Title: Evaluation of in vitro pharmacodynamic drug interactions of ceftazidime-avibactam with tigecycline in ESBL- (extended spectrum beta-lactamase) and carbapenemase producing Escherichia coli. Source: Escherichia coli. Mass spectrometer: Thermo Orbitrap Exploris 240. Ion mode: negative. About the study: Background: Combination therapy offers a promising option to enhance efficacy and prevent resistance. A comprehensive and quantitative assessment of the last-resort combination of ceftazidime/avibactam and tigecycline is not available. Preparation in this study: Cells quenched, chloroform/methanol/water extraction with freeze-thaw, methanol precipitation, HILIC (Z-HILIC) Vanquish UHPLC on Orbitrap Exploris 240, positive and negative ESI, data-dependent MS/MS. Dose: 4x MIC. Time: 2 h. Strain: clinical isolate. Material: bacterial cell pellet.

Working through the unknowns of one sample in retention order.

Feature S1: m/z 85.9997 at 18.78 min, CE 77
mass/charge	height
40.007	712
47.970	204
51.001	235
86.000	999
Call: Ion formula probably CN3O2-.

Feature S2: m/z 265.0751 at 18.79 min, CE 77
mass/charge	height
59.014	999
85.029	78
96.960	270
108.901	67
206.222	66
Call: Composition C10H17O6S-; not identified further. This scan alone may not settle the call. Confidence 0.91.
Annotated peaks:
- 59.014 C2H3O2-
- 85.029 C4H5O2-
- 96.960 HO4S-

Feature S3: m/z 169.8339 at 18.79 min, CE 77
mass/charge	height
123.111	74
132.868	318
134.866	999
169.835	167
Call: Reads as inorganic or metal-containing ion. This scan alone may not settle the call. Confidence 0.78.

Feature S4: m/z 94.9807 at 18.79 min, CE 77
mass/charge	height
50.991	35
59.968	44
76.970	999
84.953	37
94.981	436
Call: Composition CH3O3S-; not identified further. This scan alone may not settle the call. Confidence 0.96.
Annotated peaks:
- 76.970 CHO2S- loss of H2O
- 94.981 CH3O3S- (precursor)
Structure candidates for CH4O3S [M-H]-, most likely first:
- Methanesulfonic acid, CS(=O)(=O)O: 0.22
- C=S(=O)(O)O: 0.05
- not listed: 0.73

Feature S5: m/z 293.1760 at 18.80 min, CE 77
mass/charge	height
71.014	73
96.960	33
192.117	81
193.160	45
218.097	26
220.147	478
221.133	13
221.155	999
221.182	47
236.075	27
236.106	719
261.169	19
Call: Likely CC(C)(C)C1=CC(O)(CCC(=O)O)C=C(C(C)(C)C)C1=O or a close isomer (C17H26O4, [M-H]-). Likely class: Prenol lipids. Confidence 0.81.
Annotated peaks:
- 71.014 C3H3O2-
- 193.160 C13H21O-
- 220.147 C14H20O2-•
- 221.155 C14H21O2- loss of C3H4O2
- 236.106 C13H16O4-•
Structure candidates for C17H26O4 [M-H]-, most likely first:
- CC(C)(C)C1=CC(O)(CCC(=O)O)C=C(C(C)(C)C)C1=O: 0.43
- not listed: 0.57

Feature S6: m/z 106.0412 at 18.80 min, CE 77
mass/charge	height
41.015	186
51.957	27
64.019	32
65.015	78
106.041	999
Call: C5H4N3-; most likely C5H5N3 as [M-H]-. No structure assigned. Confidence 0.90.
Annotated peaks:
- 64.019 C4H2N- loss of CH2N2
- 65.015 C3HN2- loss of C2H3N
- 106.041 C5H4N3- (precursor)
Structure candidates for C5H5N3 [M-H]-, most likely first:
- 5-ethynyl-1H-imidazol-2-amine, C#Cc1cnc(N)[nH]1: 0.10
- CC(CC#N)=NC#N (in silico): 0.04
- not listed: 0.86

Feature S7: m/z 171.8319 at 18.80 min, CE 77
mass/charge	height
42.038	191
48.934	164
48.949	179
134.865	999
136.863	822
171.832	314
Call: Reads as inorganic or metal-containing ion. Confidence 0.65.

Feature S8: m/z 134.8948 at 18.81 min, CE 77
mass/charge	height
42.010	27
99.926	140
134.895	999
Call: Reads as inorganic or metal-containing ion. This scan alone may not settle the call. Confidence 0.78.
